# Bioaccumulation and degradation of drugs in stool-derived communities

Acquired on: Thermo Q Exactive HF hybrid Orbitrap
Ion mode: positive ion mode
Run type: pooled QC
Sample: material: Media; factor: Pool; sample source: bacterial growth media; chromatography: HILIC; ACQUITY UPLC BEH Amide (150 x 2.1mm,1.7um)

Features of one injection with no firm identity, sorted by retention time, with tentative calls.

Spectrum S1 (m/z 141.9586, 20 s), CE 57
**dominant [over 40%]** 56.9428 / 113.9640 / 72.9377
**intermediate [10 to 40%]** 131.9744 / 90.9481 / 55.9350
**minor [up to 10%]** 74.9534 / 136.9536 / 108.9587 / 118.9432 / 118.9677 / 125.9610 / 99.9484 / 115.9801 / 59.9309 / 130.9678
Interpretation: Reads as inorganic or metal-containing ion.

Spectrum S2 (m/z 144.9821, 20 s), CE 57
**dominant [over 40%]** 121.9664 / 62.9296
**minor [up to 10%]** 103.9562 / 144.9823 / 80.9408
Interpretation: Reads as inorganic or metal-containing ion.

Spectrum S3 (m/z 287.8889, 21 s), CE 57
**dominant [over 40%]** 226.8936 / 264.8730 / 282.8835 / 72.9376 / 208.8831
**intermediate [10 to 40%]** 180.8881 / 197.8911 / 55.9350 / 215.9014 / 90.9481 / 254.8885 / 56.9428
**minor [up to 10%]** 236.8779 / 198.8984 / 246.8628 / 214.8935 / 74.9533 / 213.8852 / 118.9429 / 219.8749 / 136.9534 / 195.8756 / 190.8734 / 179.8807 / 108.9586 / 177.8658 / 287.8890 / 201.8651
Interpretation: Reads as inorganic or metal-containing ion.

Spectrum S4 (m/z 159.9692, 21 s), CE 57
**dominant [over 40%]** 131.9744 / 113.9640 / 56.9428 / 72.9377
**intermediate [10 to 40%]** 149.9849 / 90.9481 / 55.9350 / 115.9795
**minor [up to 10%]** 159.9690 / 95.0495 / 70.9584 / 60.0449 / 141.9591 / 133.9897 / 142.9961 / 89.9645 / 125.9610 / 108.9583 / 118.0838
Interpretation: Reads as inorganic or metal-containing ion.

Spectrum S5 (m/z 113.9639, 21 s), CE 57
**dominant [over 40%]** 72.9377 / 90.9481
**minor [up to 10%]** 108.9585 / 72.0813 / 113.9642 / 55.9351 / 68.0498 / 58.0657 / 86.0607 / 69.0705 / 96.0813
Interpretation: Probably not a sample metabolite as such: iron adduct ion, FeC2H4NO+.

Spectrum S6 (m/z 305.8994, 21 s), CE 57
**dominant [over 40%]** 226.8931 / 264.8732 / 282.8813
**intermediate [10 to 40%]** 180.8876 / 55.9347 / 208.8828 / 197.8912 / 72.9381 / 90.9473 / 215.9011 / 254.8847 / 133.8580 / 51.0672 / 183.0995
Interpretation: Reads as inorganic or metal-containing ion.

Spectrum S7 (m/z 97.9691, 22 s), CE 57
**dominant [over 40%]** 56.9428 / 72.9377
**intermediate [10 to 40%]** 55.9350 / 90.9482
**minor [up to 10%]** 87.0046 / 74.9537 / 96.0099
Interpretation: Reads as inorganic or metal-containing ion.

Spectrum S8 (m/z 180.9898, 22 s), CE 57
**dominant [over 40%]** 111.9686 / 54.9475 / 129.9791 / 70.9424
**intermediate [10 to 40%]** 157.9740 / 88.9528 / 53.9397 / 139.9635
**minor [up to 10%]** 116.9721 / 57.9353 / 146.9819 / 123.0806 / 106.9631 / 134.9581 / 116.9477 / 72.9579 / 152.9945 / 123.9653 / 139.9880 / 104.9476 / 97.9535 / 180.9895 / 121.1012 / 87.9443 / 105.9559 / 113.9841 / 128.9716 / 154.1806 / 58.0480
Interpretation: Reads as inorganic or metal-containing ion.

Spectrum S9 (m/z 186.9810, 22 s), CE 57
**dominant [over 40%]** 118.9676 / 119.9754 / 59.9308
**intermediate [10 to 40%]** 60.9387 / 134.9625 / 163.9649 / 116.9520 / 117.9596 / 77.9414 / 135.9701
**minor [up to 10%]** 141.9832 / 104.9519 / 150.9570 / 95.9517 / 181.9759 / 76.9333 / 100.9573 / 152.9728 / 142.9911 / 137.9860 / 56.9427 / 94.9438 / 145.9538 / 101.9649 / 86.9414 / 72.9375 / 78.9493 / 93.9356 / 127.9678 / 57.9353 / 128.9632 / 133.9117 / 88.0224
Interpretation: Reads as inorganic or metal-containing ion.

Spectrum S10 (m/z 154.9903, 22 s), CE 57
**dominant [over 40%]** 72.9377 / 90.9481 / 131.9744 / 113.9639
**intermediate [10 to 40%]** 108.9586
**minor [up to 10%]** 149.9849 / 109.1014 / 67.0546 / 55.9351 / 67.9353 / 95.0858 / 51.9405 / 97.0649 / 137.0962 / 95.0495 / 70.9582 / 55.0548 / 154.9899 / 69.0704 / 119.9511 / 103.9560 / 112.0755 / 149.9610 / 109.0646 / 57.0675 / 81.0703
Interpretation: Reads as inorganic or metal-containing ion.

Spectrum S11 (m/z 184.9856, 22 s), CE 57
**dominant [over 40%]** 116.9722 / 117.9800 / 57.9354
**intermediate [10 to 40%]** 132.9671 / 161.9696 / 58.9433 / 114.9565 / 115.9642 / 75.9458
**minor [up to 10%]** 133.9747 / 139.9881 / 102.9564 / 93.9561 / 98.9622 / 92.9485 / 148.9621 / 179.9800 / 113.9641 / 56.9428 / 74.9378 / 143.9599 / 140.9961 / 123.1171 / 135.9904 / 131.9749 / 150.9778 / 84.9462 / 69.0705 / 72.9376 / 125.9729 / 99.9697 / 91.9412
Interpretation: Reads as inorganic or metal-containing ion.

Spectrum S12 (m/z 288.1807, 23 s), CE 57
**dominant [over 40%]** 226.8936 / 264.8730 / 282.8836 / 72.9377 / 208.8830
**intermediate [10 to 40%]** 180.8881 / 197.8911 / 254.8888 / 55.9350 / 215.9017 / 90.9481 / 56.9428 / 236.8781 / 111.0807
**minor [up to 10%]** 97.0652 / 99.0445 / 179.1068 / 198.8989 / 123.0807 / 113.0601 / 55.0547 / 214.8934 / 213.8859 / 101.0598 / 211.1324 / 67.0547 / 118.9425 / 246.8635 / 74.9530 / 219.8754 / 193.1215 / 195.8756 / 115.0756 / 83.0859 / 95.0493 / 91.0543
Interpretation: Ion formula probably C14H26NO5+. Much of the strong signal is not assigned to this ion. The spectrum may be mixed.

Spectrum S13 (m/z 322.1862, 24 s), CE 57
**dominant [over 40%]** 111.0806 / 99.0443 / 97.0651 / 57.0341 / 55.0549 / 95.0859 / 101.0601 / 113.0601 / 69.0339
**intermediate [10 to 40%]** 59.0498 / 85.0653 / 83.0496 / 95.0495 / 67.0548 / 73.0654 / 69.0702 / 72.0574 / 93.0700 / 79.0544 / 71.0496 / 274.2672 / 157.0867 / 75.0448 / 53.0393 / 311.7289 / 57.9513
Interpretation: Likely formula C14H24O7 ([M+NH4]+, ion C14H28NO7+).
Assigned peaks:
  53.0393 = C4H5+
  55.0549 = C4H7+
  57.0341 = C3H5O+
  59.0498 = C3H7O+
  67.0548 = C5H7+
  69.0339 = C4H5O+
  69.0702 = C5H9+
  71.0496 = C4H7O+
  73.0654 = C4H9O+
  75.0448 = C3H7O2+
  79.0544 = C6H7+
  83.0496 = C5H7O+
  85.0653 = C5H9O+
  93.0700 = C7H9+
  95.0495 = C6H7O+
  95.0859 = C7H11+
  97.0651 = C6H9O+
  99.0443 = C5H7O2+
  101.0601 = C5H9O2+
  111.0806 = C7H11O+
  113.0601 = C6H9O2+
  157.0867 = C8H13O3+

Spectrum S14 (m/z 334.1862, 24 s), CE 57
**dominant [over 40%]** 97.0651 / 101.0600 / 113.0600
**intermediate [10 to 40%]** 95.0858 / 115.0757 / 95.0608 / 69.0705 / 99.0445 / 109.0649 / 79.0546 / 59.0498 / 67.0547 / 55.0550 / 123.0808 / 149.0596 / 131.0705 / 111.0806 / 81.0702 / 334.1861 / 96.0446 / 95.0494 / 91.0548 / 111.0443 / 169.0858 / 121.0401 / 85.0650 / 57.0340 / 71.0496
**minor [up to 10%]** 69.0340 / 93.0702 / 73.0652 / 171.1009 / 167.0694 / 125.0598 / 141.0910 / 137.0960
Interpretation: Likely formula C15H24O7 ([M+NH4]+, ion C15H28NO7+).
Structure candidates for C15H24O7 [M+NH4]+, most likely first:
  CC1(C)OCC(C2OC(C)(C)OC2C2OC(C)(C)OC2=O)O1 (0.11)
  none of these (0.89)
Assigned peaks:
  55.0550 = C4H7+
  57.0340 = C3H5O+
  59.0498 = C3H7O+
  67.0547 = C5H7+
  69.0340 = C4H5O+
  69.0705 = C5H9+
  71.0496 = C4H7O+
  73.0652 = C4H9O+
  79.0546 = C6H7+
  81.0702 = C6H9+
  85.0650 = C5H9O+
  91.0548 = C7H7+
  93.0702 = C7H9+
  95.0494 = C6H7O+
  95.0858 = C7H11+
  97.0651 = C6H9O+
  99.0445 = C5H7O2+
  101.0600 = C5H9O2+
  109.0649 = C7H9O+
  111.0443 = C6H7O2+
  111.0806 = C7H11O+
  113.0600 = C6H9O2+
  115.0757 = C6H11O2+
  123.0808 = C8H11O+
  125.0598 = C7H9O2+
  131.0705 = C6H11O3+
  137.0960 = C9H13O+
  141.0910 = C8H13O2+
  149.0596 = C9H9O2+
  169.0858 = C9H13O3+
  334.1861 = precursor

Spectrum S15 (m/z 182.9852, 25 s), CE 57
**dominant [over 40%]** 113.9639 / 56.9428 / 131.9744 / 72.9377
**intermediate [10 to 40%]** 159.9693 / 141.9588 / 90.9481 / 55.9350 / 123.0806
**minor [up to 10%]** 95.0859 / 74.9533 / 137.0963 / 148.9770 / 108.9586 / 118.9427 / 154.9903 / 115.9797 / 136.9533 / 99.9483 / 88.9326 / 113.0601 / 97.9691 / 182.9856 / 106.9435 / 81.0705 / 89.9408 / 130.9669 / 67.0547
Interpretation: Reads as inorganic or metal-containing ion. This scan alone may not settle the call.

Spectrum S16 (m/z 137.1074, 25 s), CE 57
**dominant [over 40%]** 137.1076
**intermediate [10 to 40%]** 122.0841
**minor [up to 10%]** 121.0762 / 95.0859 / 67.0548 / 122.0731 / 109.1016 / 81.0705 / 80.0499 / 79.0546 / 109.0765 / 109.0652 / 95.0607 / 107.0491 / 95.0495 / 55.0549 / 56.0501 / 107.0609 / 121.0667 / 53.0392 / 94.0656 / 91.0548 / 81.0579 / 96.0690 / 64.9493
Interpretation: Likely formula C8H12N2 ([M+H]+, ion C8H13N2+). Class: Diazines.
Structure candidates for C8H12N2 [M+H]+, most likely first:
  2-ethyl-3,5-dimethylpyrazine, CCc1ncc(C)nc1C (0.09)
  2,6-Diethylpyrazine, CCc1cncc(CC)n1 (0.06)
  3-Ethyl-2,5-dimethylpyrazine, CCc1nc(C)cnc1C (0.06)
  2,3-Diethylpyrazine, CCc1nccnc1CC (0.04)
  5-Ethyl-2,3-dimethylpyrazine, CCc1cnc(C)c(C)n1 (0.04)
  none of these (0.71)
Assigned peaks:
  53.0392 = C4H5+
  55.0549 = C4H7+
  56.0501 = C3H6N+
  67.0548 = C5H7+
  79.0546 = C6H7+
  80.0499 = C5H6N+
  81.0705 = C6H9+
  91.0548 = C7H7+
  94.0656 = C6H8N+
  95.0607 = C5H7N2+
  95.0859 = C7H11+
  107.0609 = C6H7N2+
  109.0765 = C6H9N2+
  121.0762 = C7H9N2+
  122.0841 = C7H10N2+•
  137.1076 = precursor
